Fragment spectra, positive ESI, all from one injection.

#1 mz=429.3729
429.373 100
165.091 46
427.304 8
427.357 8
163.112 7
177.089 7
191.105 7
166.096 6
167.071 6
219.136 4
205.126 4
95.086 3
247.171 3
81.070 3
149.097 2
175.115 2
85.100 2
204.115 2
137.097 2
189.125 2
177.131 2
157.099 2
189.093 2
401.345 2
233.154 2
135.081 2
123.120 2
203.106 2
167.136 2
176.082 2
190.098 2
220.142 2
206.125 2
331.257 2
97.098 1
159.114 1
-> Ion formula C29H49O2+; adduct and structure open. A better scan would help confirm this. It comes off at 9.1 min.
Annotated peaks: 81.070: C6H9+; 85.100: C6H13+; 95.086: C7H11+; 137.097: C9H13O+; 163.112: C11H15O+; 165.091: C10H13O2+; 429.373: C29H49O2+ (precursor)

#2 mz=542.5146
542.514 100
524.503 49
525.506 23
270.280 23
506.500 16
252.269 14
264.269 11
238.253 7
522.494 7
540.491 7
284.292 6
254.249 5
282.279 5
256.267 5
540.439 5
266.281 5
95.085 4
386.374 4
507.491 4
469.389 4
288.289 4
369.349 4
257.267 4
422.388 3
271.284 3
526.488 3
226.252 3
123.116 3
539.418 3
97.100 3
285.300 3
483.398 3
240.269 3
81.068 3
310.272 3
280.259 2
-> Ion C33H68NO4+, likely [M+H]+ of C33H67NO4; structure open. Class: Sphingolipids. It comes off at 9.1 min.
Annotated peaks: 95.085: C7H11+; 97.100: C7H13+; 123.116: C9H15+; 226.252: C15H32N+; 238.253: C16H32N+; 240.269: C16H34N+; 252.269: C17H34N+; 264.269: C18H34N+; 270.280: C17H36NO+; 282.279: C18H36NO+; 288.289: C17H38NO2+; 524.503: C33H66NO3+ (loss of H2O); 542.514: C33H68NO4+ (precursor)

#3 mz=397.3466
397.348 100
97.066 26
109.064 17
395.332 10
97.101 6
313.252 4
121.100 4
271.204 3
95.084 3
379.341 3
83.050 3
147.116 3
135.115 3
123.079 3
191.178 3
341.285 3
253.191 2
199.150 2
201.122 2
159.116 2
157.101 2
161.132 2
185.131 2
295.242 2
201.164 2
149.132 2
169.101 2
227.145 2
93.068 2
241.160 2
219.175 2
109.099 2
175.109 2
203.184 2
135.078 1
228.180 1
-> Best ion formula, uncertain: C28H45O+. It comes off at 9.1 min.

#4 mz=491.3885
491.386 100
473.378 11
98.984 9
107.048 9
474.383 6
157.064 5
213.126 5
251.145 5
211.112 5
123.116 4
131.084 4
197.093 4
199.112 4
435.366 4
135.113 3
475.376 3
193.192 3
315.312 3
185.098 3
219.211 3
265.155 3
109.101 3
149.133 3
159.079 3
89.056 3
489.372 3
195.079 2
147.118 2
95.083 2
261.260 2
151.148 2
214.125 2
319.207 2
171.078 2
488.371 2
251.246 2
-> Best ion formula, uncertain: C34H51O2+. It comes off at 9.1 min.

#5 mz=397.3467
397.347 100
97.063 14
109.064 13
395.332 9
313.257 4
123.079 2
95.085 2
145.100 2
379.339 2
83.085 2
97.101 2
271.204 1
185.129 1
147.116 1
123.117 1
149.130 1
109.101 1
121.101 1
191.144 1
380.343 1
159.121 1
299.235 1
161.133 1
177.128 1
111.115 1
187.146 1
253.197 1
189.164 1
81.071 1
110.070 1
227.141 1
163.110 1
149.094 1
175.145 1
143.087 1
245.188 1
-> Ion C28H45O+, likely [M+H]+ of C28H44O; structure open. It comes off at 9.1 min.

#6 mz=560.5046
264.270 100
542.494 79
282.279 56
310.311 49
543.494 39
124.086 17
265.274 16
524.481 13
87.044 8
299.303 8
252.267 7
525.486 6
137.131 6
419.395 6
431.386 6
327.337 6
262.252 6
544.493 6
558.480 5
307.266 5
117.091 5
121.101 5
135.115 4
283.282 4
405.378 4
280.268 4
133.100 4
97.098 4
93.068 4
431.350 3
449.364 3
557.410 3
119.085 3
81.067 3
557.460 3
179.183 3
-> Ion formula C36H66NO3+; adduct and structure open. It comes off at 9.1 min.

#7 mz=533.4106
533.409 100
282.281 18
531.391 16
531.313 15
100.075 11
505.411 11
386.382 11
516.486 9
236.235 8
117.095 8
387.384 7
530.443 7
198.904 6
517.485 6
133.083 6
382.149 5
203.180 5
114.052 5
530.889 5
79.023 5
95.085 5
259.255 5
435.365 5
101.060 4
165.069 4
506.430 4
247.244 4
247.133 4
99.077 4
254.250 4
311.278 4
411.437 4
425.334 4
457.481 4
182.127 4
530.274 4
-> By mass alone: 101.060 C5H9O2+, 100.075 C5H10NO+, 95.085 C7H11+. No formula scored well. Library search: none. It comes off at 9.1 min.

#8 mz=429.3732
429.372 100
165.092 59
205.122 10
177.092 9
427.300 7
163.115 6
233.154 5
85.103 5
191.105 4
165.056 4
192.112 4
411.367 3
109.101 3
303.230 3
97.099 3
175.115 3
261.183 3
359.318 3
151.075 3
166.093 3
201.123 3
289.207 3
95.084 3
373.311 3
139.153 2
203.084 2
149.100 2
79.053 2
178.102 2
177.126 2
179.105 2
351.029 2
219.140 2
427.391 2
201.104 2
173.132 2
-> Ion formula C29H49O2+; adduct and structure open. A better scan would help confirm this. It comes off at 9.1 min.

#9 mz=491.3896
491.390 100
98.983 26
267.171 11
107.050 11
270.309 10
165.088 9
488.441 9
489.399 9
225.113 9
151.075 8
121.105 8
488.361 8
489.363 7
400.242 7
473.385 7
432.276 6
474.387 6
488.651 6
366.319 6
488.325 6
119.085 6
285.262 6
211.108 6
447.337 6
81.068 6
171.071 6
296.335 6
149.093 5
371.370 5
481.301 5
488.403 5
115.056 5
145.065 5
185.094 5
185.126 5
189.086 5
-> By mass alone: 151.075 C9H11O2+, 119.085 C9H11+. No formula scored well. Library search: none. It comes off at 9.1 min.

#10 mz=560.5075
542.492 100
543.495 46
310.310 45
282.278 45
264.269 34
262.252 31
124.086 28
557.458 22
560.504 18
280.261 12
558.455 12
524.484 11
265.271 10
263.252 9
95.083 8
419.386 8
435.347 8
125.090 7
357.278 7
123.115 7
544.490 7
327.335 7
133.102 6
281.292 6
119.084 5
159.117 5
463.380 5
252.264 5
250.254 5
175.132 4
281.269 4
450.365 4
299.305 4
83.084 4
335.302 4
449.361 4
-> Losses from the precursor: 2 H2O to 524.484. By mass alone: 159.117 C12H15+, 124.086 C6H10N3+. No formula scored well. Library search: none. It comes off at 9.1 min.

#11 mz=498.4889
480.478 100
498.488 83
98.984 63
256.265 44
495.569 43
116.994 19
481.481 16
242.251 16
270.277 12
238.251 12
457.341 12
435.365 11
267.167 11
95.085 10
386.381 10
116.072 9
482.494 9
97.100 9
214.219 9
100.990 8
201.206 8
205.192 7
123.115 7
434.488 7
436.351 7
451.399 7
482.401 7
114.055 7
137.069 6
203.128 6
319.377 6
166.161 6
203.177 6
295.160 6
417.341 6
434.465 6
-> Ion formula C31H64NO3+; adduct and structure open. A better scan would help confirm this. It comes off at 9.1 min.

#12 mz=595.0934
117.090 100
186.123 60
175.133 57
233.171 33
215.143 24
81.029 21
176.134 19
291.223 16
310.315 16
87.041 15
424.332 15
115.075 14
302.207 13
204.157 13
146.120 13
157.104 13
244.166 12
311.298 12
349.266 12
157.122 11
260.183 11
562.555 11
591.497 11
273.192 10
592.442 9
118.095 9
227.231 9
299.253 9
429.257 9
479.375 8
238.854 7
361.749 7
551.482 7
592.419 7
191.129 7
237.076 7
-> By mass alone: 157.122 C9H17O2+, 115.075 C6H11O2+. No formula scored well. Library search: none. It comes off at 9.1 min.

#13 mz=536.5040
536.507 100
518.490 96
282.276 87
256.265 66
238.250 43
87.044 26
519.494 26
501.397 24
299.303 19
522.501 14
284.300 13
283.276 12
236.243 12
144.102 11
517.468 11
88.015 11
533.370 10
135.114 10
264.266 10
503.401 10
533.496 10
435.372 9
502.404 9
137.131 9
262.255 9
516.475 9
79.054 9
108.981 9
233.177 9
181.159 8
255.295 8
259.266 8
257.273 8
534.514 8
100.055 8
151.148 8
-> By mass alone: 151.148 C11H19+, 144.102 C7H14NO2+, 87.044 C4H7O2+, 79.054 C6H7+. No formula scored well. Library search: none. It comes off at 9.1 min.

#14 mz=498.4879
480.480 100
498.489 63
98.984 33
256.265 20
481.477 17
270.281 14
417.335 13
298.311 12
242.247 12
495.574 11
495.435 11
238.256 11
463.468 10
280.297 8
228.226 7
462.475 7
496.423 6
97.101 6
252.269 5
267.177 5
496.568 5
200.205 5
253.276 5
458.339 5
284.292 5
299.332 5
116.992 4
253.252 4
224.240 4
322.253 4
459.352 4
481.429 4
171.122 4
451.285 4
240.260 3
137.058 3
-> Ion formula C31H64NO3+; adduct and structure open. A better scan would help confirm this. It comes off at 9.2 min.

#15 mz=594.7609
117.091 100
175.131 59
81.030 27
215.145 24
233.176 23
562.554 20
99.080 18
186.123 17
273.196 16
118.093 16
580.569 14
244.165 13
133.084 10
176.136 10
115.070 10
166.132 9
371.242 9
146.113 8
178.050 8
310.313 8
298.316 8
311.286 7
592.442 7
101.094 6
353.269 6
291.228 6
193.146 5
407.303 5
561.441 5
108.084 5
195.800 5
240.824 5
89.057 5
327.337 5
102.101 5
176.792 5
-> By mass alone: 117.091 C6H13O2+, 99.080 C6H11O+. No formula scored well. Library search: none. It comes off at 9.2 min.

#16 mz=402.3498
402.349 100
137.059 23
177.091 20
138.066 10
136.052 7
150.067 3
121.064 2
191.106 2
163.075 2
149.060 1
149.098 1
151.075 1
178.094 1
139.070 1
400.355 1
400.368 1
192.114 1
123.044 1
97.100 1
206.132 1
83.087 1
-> By mass alone: 138.066 C6H8N3O+, 121.064 C8H9O+. No formula scored well. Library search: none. It comes off at 9.2 min.

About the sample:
Organism or sample type: Homo sapiens
Acquired on: maXis
Study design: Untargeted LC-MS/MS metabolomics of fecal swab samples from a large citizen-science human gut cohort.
Clinical group: healthy
Material: feces
Extract: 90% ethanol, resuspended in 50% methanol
Project: AmericanGut3K dataset
Accession: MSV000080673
